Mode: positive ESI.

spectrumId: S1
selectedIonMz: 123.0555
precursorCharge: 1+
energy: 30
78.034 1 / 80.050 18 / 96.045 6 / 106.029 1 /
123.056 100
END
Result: Neutral losses: HCN to 96.045, HNCO to 80.050. Tentatively Nicotinamide, NC(=O)c1cccnc1 (C6H6N2O, [M+H]+). Eluted at 1182 s.
Chance of each structure for C6H6N2O [M+H]+: Nicotinamide, NC(=O)c1cccnc1 0.65; other 0.35

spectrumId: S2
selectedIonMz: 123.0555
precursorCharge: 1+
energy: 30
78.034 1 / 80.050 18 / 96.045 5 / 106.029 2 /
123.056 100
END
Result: Neutral losses: NH3 to 106.029, HCN to 96.045, HNCO to 80.050. Assigned ions: 106.029 C6H4NO+, 96.045 C5H6NO+, 80.050 C5H6N+, 78.034 C5H4N+. Tentatively Nicotinamide, NC(=O)c1cccnc1 (C6H6N2O, [M+H]+). Class: Pyridines and derivatives. Eluted at 1185 s.
Chance of each structure for C6H6N2O [M+H]+: Nicotinamide, NC(=O)c1cccnc1 0.64; other 0.36

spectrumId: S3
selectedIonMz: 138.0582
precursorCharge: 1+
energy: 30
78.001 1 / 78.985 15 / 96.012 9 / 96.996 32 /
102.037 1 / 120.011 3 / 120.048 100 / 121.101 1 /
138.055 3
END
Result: Neutral losses: H2O to 120.048, C3H9N to 78.985. Eluted at 1186 s.

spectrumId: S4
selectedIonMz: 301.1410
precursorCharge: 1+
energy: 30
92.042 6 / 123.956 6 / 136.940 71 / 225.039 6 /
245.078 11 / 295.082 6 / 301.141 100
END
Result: Best ion formula, uncertain: C16H22NaO4+. Eluted at 1183 s.

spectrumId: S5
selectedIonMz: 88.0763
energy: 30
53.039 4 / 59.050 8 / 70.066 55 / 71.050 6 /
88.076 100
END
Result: Neutral losses: NH3 to 71.050, H2O to 70.066. C4H10NO+; most likely C4H9NO as [M+H]+. No structure assigned. Eluted at 1181 s.
Chance of each structure for C4H9NO [M+H]+: 3-aminobut-3-en-2-ol, C=C(N)C(C)O 0.12; 1-aminobut-3-en-1-ol, C=CCC(N)O 0.04; 2-methylazetidin-2-ol, CC1(O)CCN1 0.04; other 0.80

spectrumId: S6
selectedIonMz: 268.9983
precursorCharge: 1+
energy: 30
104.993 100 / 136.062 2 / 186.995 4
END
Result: Probably not a sample metabolite as such: salt cluster ion, C6H9O6Na4+. Eluted at 1185 s.

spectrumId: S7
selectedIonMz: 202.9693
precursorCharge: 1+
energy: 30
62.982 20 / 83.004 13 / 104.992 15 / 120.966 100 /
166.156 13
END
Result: Probably not a sample metabolite as such: salt cluster ion, C2H6O6PNa2+. A better scan would help confirm this. Eluted at 1182 s.

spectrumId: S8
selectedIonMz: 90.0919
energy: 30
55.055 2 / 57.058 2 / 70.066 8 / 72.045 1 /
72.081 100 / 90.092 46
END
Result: Neutral losses: H2O to 72.081. Fragments with one fitting formula: 72.081 C4H10N+. Eluted at 1186 s.

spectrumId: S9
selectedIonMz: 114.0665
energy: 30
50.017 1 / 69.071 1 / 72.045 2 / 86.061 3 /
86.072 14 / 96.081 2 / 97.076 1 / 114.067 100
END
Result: Neutral losses: CO to 86.072. [M+H]+ of C4H7N3O; a weak lead is Creatinine, CN1CC(=O)NC1=N or something close to it. Class: Carboxylic acids and derivatives. Eluted at 1180 s.
Chance of each structure: Creatinine, CN1CC(=O)NC1=N as [M+H]+ 0.37; Creatine, CN(CC(=O)O)C(=N)N as [M+H-H2O]+ 0.07; other 0.56

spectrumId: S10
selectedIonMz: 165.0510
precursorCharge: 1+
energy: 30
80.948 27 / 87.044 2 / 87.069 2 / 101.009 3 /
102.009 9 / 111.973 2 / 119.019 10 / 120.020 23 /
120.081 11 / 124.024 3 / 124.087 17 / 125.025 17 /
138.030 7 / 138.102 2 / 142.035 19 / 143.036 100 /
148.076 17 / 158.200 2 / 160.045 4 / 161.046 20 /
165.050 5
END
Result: Probably not a sample metabolite as such: magnesium adduct ion, MgC6H9N2O2+. A better scan would help confirm this. Eluted at 1180 s.

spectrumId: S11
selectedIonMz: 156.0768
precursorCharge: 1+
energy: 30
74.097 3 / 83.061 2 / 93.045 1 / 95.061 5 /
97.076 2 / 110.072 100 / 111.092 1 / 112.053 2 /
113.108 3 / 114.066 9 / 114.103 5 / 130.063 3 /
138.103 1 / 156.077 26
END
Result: Neutral losses: CH2O2 to 110.072. [M+H]+ of C6H9N3O2, probably histidine, NC(Cc1c[nH]cn1)C(=O)O. The spectrum may be mixed. Eluted at 1180 s.
Chance of each structure for C6H9N3O2 [M+H]+: histidine, NC(Cc1c[nH]cn1)C(=O)O 0.89; other 0.11

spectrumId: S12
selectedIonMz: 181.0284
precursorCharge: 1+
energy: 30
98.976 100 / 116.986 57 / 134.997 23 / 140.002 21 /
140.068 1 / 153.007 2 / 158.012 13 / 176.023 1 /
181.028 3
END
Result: Probably not a sample metabolite as such: calcium adduct ion, CaC6H9N2O2+. Eluted at 1179 s.

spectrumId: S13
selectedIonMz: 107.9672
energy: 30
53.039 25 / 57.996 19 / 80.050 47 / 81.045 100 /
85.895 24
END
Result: Unassigned. Eluted at 1187 s.

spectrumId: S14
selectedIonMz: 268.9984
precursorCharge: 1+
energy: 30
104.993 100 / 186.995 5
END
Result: Probably not a sample metabolite as such: salt cluster ion, C6H9O6Na4+. Eluted at 1181 s.

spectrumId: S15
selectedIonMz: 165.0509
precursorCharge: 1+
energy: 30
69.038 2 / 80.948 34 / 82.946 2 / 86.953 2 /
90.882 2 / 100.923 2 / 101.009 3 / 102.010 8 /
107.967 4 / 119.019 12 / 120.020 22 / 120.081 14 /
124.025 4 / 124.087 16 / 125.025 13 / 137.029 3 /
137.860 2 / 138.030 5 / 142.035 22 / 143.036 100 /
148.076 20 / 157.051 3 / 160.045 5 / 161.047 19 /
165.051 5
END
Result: Probably not a sample metabolite as such: magnesium adduct ion, MgC6H9N2O2+. A better scan would help confirm this. Eluted at 1184 s.

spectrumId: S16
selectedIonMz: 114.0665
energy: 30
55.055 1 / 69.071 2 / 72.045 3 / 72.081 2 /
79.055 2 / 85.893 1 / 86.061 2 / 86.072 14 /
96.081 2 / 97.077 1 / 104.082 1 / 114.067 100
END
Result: Neutral losses: CO to 86.072. Main product ions: 86.072 C3H8N3+, 72.045 C3H6NO+. [M+H]+ of C4H7N3O; a weak lead is Creatinine, CN1CC(=O)NC1=N or something close to it. Eluted at 1184 s.
Chance of each structure: Creatinine, CN1CC(=O)NC1=N as [M+H]+ 0.38; Creatine, CN(CC(=O)O)C(=N)N as [M+H-H2O]+ 0.07; other 0.55

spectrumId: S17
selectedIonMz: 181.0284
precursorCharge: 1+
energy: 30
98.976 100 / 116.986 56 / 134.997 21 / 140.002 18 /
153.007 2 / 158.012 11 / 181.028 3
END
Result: Probably not a sample metabolite as such: calcium adduct ion, CaC6H9N2O2+. Eluted at 1183 s.

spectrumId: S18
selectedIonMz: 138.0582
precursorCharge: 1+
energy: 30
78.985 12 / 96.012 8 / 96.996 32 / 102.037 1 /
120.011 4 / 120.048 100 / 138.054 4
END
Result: Neutral losses: H2O to 120.048, C3H9N to 78.985. Eluted at 1182 s.

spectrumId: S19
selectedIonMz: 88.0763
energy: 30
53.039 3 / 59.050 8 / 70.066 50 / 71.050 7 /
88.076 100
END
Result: Neutral losses: NH3 to 71.050, H2O to 70.066. Fragments: 71.050 C4H7O+, 70.066 C4H8N+, 59.050 C3H7O+, 53.039 C4H5+. C4H10NO+; most likely C4H9NO as [M+H]+. No structure assigned. Eluted at 1185 s.
Chance of each structure for C4H9NO [M+H]+: 3-aminobut-3-en-2-ol, C=C(N)C(C)O 0.12; 1-aminobut-3-en-1-ol, C=CCC(N)O 0.04; 2-methylazetidin-2-ol, CC1(O)CCN1 0.04; other 0.80

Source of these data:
Sample origin: Mus musculus
Instrument: Thermo Q Exactive HF-X Orbitrap
Study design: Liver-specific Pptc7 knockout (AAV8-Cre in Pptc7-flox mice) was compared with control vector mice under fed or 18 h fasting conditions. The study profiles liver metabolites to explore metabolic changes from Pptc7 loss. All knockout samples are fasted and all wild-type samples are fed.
Treatment: fed (control)
Genotype: wild type
Extract: acetonitrile/methanol/water 4/4/2
Material: Liver
Method: HILIC positive mode
Dataset: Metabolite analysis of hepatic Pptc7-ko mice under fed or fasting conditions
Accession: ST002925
